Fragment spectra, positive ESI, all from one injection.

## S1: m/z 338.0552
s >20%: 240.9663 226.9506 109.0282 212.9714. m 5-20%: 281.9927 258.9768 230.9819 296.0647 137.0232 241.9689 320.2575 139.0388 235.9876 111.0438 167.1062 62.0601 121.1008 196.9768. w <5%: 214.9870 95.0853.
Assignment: Reads as inorganic or metal-containing ion. Estimated probability 0.80. RT = 4.8 min

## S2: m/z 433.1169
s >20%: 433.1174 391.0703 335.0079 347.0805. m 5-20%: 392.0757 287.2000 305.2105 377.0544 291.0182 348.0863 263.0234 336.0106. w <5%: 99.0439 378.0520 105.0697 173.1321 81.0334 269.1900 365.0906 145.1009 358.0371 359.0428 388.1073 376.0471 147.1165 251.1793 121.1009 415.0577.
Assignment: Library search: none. Formula candidates: C27H17N2O4+ (66% of fragment height). Precursor loses C3H6 to 391.0703, C4H8 to 377.0544. Low-mass fragments fit 173.1321 C13H17+, 147.1165 C11H15+, 145.1009 C11H13+, 105.0697 C8H9+, 99.0439 C5H7O2+, 81.0334 C5H5O+. RT = 4.7 min

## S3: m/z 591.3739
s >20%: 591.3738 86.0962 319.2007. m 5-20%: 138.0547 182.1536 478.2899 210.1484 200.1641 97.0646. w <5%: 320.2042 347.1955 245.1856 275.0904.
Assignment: C31H51N4O7+; most likely C31H50N4O7 as [M+H]+. No structure assigned. Estimated probability 0.76. RT = 4.8 min.
Annotated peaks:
- 86.0962: C5H12N+
- 97.0646: C6H9O+
- 138.0547: C7H8NO2+
- 182.1536: C11H20NO+
- 200.1641: C11H22NO2+
- 210.1484: C12H20NO2+
- 245.1856: C12H25N2O3+
- 275.0904: C15H15O5+
- 319.2007: C18H27N2O3+
- 347.1955: C19H27N2O4+
- 478.2899: C25H40N3O6+
- 591.3738: precursor

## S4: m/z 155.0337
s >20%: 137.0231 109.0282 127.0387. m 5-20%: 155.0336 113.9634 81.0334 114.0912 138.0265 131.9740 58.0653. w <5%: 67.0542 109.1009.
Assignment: C7H7O4+; most likely C7H6O4 as [M+H]+. No structure assigned. Estimated probability 0.90. RT = 4.9 min.
Annotated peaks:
- 67.0542: C5H7+ (C2O4 lost)
- 81.0334: C5H5O+ (C2H2O3 lost)
- 109.0282: C6H5O2+ (CH2O2 lost)
- 127.0387: C6H7O3+ (CO lost)
- 137.0231: C7H5O3+ (H2O lost)
- 155.0336: precursor

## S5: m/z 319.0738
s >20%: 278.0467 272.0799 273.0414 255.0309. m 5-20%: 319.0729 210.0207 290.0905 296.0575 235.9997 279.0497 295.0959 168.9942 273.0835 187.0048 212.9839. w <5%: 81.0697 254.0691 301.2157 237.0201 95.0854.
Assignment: Likely iron adduct ion: FeC14H19N2O3+. Estimated probability 0.60. RT = 4.7 min

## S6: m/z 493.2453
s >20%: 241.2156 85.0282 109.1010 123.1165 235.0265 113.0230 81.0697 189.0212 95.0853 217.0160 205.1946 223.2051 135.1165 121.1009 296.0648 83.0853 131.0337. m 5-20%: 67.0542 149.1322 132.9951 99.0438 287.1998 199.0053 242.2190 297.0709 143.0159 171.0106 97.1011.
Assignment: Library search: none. Formula candidates: C23H41O9S+ (96% of fragment height). Low-mass fragments fit 149.1322 C11H17+, 135.1165 C10H15+, 131.0337 C5H7O4+, 123.1165 C9H15+, 121.1009 C9H13+, 113.0230 C5H5O3+, 109.1010 C8H13+, 99.0438 C5H7O2+, 97.1011 C7H13+, 95.0853 C7H11+, 85.0282 C4H5O2+, 83.0853 C6H11+, 81.0697 C6H9+, 67.0542 C5H7+. RT = 4.8 min

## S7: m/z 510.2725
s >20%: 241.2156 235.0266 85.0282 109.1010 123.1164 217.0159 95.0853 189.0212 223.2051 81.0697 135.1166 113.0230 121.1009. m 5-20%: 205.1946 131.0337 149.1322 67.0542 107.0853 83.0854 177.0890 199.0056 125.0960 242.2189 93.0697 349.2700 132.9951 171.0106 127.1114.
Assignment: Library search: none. No formula scored well. Low-mass fragments fit 149.1322 C11H17+, 135.1166 C10H15+, 131.0337 C5H7O4+, 127.1114 C8H15O+, 125.0960 C8H13O+, 123.1164 C9H15+, 121.1009 C9H13+, 113.0230 C5H5O3+, 109.1010 C8H13+, 107.0853 C8H11+, 95.0853 C7H11+, 93.0697 C7H9+, 85.0282 C4H5O2+, 83.0854 C6H11+, 81.0697 C6H9+, 67.0542 C5H7+. RT = 4.8 min

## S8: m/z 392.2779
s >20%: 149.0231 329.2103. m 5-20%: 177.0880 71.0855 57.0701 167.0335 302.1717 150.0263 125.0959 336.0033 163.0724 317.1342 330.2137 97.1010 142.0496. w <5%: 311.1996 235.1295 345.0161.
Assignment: Tentative composition C23H38NO4+. Estimated probability 0.56. RT = 4.8 min.
Annotated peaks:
- 57.0701: C4H9+
- 71.0855: C5H11+
- 97.1010: C7H13+
- 125.0959: C8H13O+
- 149.0231: C8H5O3+
- 167.0335: C8H7O4+
- 311.1996: C21H27O2+ (C2H11NO2 lost)
- 329.2103: C21H29O3+ (C2H9NO lost)

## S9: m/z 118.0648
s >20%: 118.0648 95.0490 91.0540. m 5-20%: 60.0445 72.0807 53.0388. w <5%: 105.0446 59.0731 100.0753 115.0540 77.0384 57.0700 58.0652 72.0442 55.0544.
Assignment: Tentative composition C8H8N+. RT = 4.8 min

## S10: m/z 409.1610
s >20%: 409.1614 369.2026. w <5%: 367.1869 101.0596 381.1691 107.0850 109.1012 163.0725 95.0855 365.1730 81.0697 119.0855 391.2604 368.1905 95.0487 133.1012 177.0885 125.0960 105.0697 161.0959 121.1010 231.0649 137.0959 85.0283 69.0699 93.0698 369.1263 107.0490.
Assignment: C22H26NaO6+; most likely C22H26O6 as [M+Na]+. No structure assigned. RT = 4.9 min

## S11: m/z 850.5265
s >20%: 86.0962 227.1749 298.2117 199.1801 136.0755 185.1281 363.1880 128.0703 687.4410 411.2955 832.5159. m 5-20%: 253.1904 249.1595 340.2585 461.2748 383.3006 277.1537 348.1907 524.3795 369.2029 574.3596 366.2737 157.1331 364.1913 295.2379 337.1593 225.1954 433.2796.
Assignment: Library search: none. No formula scored well. Precursor loses H2O to 832.5159. Low-mass fragments fit 157.1331 C8H17N2O+, 136.0755 C8H10NO+, 128.0703 C6H10NO2+, 86.0962 C5H12N+. Commonly read as 136.0755 (tyrosine immonium), 86.0962 (leucine or isoleucine immonium), though other structures fit. RT = 4.7 min

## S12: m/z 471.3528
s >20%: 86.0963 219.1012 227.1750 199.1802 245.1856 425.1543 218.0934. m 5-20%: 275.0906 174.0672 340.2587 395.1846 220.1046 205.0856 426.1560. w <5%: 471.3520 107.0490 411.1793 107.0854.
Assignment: Tentative composition C24H47N4O5+. Estimated probability 0.65. RT = 4.8 min.
Annotated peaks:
- 86.0963: C5H12N+
- 107.0490: C7H7O+
- 107.0854: C8H11+
- 199.1802: C11H23N2O+
- 205.0856: C12H13O3+
- 218.0934: C13H14O3+•
- 219.1012: C13H15O3+
- 227.1750: C12H23N2O2+
- 245.1856: C12H25N2O3+
- 340.2587: C18H34N3O3+
- 471.3520: precursor

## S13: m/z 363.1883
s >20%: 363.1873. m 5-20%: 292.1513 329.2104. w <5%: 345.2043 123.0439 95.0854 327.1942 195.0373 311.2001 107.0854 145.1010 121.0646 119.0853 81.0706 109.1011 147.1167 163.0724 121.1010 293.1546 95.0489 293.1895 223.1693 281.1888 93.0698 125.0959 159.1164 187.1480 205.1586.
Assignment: C17H28N2NaO5+; most likely C17H28N2O5 as [M+Na]+. No structure assigned. Class: Carboxylic acids and derivatives. This scan alone may not settle the call. Estimated probability 0.86. RT = 4.9 min.
Annotated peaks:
- 81.0706: C6H9+
- 93.0698: C7H9+
- 95.0489: C6H7O+
- 95.0854: C7H11+
- 107.0854: C8H11+
- 109.1011: C8H13+
- 119.0853: C9H11+
- 121.0646: C8H9O+
- 121.1010: C9H13+
- 123.0439: C7H7O2+
- 125.0959: C8H13O+
- 145.1010: C11H13+
- 147.1167: C11H15+
- 159.1164: C12H15+
- 163.0724: C8H12NaO2+
- 187.1480: C14H19+
- 195.0373: C6H8N2NaO4+
- 205.1586: C14H21O+
- 223.1693: C14H23O2+
- 292.1513: C14H23NNaO4+ (C3H5NO lost)
- 363.1873: precursor
Chance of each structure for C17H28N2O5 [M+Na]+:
- CCCCCCC=CC=C(CCCC(=O)NC(C)C(=O)O)[N+](=O)[O-] (in silico): 0.11
- CC(NC(=O)C(N)CC(=O)OC1C2(C)CCC(C2)C1(C)C)C(=O)O: 0.03
- something else: 0.86

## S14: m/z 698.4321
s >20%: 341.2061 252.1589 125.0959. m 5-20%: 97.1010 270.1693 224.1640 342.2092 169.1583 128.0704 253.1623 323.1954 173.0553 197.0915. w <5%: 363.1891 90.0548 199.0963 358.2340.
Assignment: C34H60N5O10+; most likely C17H28N2O5 as [2M+NH4]+. No structure assigned. Class: Carboxylic acids and derivatives. Another ion of the same compound would help confirm this. Estimated probability 0.86. RT = 4.7 min.
Annotated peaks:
- 90.0548: C3H8NO2+
- 97.1010: C7H13+
- 125.0959: C8H13O+
- 128.0704: C6H10NO2+
- 169.1583: C11H21O+
- 173.0553: C6H9N2O4+
- 197.0915: C9H13N2O3+
- 199.0963: C10H15O4+
- 224.1640: C13H22NO2+
- 252.1589: C14H22NO3+
- 270.1693: C14H24NO4+
- 323.1954: C17H27N2O4+
- 341.2061: C17H29N2O5+

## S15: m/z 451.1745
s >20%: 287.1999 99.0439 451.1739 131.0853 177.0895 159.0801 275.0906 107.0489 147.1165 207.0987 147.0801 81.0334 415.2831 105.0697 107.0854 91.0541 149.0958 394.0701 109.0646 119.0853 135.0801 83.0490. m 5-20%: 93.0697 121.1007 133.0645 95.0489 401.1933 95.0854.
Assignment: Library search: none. No formula scored well. Low-mass fragments fit 149.0958 C10H13O+, 147.1165 C11H15+, 135.0801 C9H11O+, 131.0853 C10H11+, 121.1007 C9H13+, 119.0853 C9H11+, 109.0646 C7H9O+, 107.0854 C8H11+, 107.0489 C7H7O+, 105.0697 C8H9+, 99.0439 C5H7O2+, 95.0854 C7H11+, 95.0489 C6H7O+, 93.0697 C7H9+, 91.0541 C7H7+, 83.0490 C5H7O+, 81.0334 C5H5O+. Commonly read as 91.0541 (benzyl or tropylium), though other structures fit. RT = 4.7 min

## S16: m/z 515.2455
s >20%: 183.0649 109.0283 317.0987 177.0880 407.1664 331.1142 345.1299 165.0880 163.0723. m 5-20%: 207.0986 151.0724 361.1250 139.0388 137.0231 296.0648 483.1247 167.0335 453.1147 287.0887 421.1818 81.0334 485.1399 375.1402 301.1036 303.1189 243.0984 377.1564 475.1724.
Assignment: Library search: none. No formula scored well. Low-mass fragments fit 139.0388 C7H7O3+, 109.0283 C6H5O2+, 81.0334 C5H5O+. RT = 4.9 min

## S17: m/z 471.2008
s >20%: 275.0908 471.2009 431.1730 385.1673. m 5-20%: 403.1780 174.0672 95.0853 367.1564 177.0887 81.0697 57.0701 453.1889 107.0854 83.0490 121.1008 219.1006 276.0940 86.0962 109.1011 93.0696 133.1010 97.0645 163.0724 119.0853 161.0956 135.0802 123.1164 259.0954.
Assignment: Tentative composition C26H31O8+. Estimated probability 0.65. RT = 4.8 min.
Annotated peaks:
- 57.0701: C4H9+
- 81.0697: C6H9+
- 83.0490: C5H7O+
- 93.0696: C7H9+
- 95.0853: C7H11+
- 97.0645: C6H9O+
- 107.0854: C8H11+
- 109.1011: C8H13+
- 119.0853: C9H11+
- 121.1008: C9H13+
- 123.1164: C9H15+
- 133.1010: C10H13+
- 135.0802: C9H11O+
- 161.0956: C11H13O+
- 174.0672: C11H10O2+•
- 219.1006: C13H15O3+
- 259.0954: C15H15O4+
- 275.0908: C15H15O5+
- 453.1889: C26H29O7+ (H2O lost)
- 471.2009: precursor

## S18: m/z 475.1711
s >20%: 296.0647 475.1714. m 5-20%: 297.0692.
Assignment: Tentative composition C26H28NaO7+. Estimated probability 0.57. RT = 4.8 min.
Annotated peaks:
- 296.0647: C15H13NaO5+•
- 475.1714: precursor

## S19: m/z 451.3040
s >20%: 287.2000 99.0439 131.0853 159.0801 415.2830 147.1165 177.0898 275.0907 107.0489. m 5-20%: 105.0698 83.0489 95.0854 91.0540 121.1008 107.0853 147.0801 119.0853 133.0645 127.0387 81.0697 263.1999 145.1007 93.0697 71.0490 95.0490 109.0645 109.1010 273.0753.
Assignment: Tentative composition C26H43O6+. Estimated probability 0.81. RT = 4.7 min.
Annotated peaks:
- 71.0490: C4H7O+
- 81.0697: C6H9+
- 83.0489: C5H7O+
- 91.0540: C7H7+
- 93.0697: C7H9+
- 95.0490: C6H7O+
- 95.0854: C7H11+
- 99.0439: C5H7O2+
- 105.0698: C8H9+
- 107.0489: C7H7O+
- 107.0853: C8H11+
- 109.0645: C7H9O+
- 109.1010: C8H13+
- 119.0853: C9H11+
- 121.1008: C9H13+
- 127.0387: C6H7O3+
- 131.0853: C10H11+
- 133.0645: C9H9O+
- 145.1007: C11H13+
- 147.0801: C10H11O+
- 147.1165: C11H15+
- 159.0801: C11H11O+
- 177.0898: C11H13O2+
- 263.1999: C17H27O2+
- 287.2000: C19H27O2+
- 415.2830: C26H39O4+ (2 H2O lost)

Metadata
Source: Alternaria
MS platform: Q Exactive
This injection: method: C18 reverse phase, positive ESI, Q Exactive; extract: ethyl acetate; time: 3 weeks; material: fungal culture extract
Study: Chemical and Genetic Fungal Diversity
